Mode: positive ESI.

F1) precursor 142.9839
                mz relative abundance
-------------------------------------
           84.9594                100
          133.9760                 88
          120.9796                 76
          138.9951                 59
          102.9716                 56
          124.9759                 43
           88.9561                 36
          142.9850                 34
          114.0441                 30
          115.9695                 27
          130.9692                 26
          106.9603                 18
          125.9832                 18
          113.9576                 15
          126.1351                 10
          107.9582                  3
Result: Reads as inorganic or metal-containing ion. Eluted at 91 s.

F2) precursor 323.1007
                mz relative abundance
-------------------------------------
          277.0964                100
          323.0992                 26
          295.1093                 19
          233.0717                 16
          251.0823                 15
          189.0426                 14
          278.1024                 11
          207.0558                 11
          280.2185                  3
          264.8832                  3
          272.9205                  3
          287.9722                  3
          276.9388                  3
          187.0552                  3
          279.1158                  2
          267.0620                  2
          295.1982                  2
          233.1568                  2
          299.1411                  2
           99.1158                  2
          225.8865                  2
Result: Tentative composition C18H15N2O4+. A better scan would help confirm this. Eluted at 88 s.
Assigned peaks: 207.0558: C13H7N2O+ (C5H8O3 lost); 233.0717: C15H9N2O+ (C3H6O3 lost); 251.0823: C15H11N2O2+ (C3H4O2 lost); 277.0964: C17H13N2O2+ (CH2O2 lost); 295.1093: C17H15N2O3+ (CO lost); 323.0992: precursor

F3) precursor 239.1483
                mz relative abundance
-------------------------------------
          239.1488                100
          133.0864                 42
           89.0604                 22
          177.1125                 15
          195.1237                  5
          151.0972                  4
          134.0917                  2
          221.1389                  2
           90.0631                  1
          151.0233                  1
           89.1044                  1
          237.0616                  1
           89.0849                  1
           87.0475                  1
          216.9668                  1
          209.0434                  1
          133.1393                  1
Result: Likely pentaethylene glycol, OCCOCCOCCOCCOCCO (C10H22O6, [M+H]+). Likely class: Organooxygen compounds. Eluted at 90 s.
Assigned peaks: 89.0604: C4H9O2+ (C6H14O4 lost); 133.0864: C6H13O3+ (C4H10O3 lost); 151.0972: C6H15O4+ (C4H8O2 lost); 177.1125: C8H17O4+ (C2H6O2 lost); 195.1237: C8H19O5+ (C2H4O lost); 221.1389: C10H21O5+ (H2O lost); 239.1488: precursor
Ranked candidates for C10H22O6 [M+H]+: pentaethylene glycol, OCCOCCOCCOCCOCCO: 86%; none of these: 14%

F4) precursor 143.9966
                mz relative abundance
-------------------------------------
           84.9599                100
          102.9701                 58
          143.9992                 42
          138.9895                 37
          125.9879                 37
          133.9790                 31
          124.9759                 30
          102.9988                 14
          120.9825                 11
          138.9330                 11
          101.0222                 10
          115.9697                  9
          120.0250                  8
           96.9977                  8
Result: Reads as inorganic or metal-containing ion. Eluted at 94 s.

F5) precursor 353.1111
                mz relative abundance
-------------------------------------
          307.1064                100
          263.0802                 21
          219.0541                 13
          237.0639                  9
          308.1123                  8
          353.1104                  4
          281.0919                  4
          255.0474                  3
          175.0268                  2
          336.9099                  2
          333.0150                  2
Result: Tentative composition C19H17N2O5+. A better scan would help confirm this. Eluted at 85 s.
Assigned peaks: 263.0802: C16H11N2O2+ (C3H6O3 lost); 281.0919: C16H13N2O3+ (C3H4O2 lost); 307.1064: C18H15N2O3+ (CH2O2 lost); 353.1104: precursor

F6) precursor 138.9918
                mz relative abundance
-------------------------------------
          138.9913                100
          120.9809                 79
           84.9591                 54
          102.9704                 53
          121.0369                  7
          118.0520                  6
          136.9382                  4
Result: Likely calcium adduct ion: CaCH7O5+. Eluted at 78 s.

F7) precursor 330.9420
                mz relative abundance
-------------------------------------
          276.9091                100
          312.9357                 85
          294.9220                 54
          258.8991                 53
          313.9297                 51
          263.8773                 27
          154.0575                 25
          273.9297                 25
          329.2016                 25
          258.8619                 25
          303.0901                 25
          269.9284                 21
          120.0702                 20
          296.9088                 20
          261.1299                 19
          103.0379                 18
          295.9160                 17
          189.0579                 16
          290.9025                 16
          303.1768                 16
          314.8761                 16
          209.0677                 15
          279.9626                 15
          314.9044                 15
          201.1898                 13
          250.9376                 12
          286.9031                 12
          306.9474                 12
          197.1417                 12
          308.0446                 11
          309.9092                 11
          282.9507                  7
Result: Losses from the precursor: 2 H2O to 294.9220, 3 H2O to 276.9091. Fragments with one fitting formula: 103.0379 C4H7O3+. No formula scored well. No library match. Eluted at 81 s.

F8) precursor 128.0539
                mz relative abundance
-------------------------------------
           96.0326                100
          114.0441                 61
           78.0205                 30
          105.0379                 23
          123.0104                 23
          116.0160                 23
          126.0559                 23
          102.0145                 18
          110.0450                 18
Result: Tentative composition C6H10NS+. A better scan would help confirm this. Some main peaks are unassigned, so the spectrum may be mixed. Eluted at 87 s.

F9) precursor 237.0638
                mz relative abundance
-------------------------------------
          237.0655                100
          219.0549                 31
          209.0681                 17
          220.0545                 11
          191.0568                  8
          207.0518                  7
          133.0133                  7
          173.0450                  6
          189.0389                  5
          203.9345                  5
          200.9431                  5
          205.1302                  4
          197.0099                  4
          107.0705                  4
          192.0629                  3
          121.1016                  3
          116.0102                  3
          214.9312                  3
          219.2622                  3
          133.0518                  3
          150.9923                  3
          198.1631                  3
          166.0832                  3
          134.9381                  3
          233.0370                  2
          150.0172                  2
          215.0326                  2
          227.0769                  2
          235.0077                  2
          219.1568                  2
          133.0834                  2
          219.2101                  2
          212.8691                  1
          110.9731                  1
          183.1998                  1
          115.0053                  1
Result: Tentative composition C14H9N2O2+. A better scan would help confirm this. Eluted at 84 s.

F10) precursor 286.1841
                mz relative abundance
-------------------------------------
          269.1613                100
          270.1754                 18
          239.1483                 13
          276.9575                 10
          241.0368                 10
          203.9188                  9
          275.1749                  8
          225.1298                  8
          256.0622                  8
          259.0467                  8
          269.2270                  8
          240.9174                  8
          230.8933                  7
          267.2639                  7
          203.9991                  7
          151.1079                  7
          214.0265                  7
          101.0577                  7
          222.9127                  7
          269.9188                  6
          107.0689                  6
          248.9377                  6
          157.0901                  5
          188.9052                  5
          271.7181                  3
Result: C11H28NO7+; most likely C11H24O7 as [M+NH4]+. No structure assigned. A better scan would help confirm this. Eluted at 94 s.
Assigned peaks: 107.0689: C4H11O3+ (C7H17NO4 lost); 239.1483: C10H23O6+ (CH5NO lost); 269.1613: C11H25O7+ (NH3 lost)
Ranked candidates for C11H24O7 [M+NH4]+: 2-[2-[2,3-bis(2-hydroxyethoxy)propoxy]ethoxy]ethanol, OCCOCCOCC(COCCO)OCCO: 11%; 1,3-bis[2-(2-hydroxyethoxy)ethoxy]propan-2-ol, OCCOCCOCC(O)COCCOCCO: 11%; OCCOCC(CO)(COCCO)COCCO: 6%; COCC(CO)(CO)COCC(CO)(CO)CO: 5%; none of these: 67%

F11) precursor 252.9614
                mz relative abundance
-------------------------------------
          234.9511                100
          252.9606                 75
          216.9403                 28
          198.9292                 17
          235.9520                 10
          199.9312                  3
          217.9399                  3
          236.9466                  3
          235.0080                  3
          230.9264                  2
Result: Reads as inorganic or metal-containing ion. Eluted at 89 s.

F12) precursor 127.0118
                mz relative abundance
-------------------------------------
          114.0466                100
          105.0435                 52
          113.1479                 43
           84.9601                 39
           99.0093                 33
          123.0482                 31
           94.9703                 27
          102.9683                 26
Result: Reads as inorganic or metal-containing ion. A better scan would help confirm this. Eluted at 90 s.

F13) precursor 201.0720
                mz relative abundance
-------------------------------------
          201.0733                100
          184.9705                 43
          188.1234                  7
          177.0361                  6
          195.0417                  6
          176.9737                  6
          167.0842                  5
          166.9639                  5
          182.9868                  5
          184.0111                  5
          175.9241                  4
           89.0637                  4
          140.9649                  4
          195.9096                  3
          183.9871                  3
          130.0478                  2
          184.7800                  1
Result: Reads as inorganic or metal-containing ion. A better scan would help confirm this. Eluted at 79 s.

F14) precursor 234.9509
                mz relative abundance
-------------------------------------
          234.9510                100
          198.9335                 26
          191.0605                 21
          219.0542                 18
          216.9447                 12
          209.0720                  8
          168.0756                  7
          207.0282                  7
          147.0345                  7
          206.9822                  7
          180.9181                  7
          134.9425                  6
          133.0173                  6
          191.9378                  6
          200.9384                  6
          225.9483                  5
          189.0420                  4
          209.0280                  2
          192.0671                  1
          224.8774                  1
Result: Reads as inorganic or metal-containing ion. A better scan would help confirm this. Eluted at 85 s.

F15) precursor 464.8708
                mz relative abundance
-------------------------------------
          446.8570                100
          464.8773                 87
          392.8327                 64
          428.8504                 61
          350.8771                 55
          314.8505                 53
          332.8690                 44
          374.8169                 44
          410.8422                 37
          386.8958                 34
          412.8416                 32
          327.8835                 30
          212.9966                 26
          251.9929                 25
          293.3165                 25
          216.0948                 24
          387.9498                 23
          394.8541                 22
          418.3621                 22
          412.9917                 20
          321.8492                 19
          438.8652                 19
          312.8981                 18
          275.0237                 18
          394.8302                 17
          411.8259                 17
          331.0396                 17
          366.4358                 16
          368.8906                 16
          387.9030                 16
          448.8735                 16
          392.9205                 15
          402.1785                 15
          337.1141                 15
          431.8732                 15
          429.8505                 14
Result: Losses from the precursor: H2O to 446.8570, 2 H2O to 428.8504, 3 H2O to 410.8422. No formula scored well. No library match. Eluted at 78 s.

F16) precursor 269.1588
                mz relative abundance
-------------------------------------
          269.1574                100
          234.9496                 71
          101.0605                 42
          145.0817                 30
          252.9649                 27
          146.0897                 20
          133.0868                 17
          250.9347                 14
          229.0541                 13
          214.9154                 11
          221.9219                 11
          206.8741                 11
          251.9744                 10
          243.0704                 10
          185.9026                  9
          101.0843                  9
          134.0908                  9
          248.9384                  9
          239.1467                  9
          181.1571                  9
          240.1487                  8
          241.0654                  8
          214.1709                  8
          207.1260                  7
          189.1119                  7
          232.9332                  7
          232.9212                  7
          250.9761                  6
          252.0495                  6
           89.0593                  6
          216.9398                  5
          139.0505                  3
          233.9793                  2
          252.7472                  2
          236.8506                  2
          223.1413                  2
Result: Tentative composition C11H25O7+. A better scan would help confirm this. Some main peaks are unassigned, so the spectrum may be mixed. Eluted at 95 s.

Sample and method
Organism: Homo sapiens
MS platform: maXis
Study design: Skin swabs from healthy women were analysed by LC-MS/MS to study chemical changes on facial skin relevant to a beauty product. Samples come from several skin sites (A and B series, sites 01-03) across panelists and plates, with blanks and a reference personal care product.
Method: C18 reverse phase, ESI positive, maXis
Extract: ethanol-water 1:1
Material: facial skin swab
Clinical group: healthy
Dataset: Shiseido skin samples
Repository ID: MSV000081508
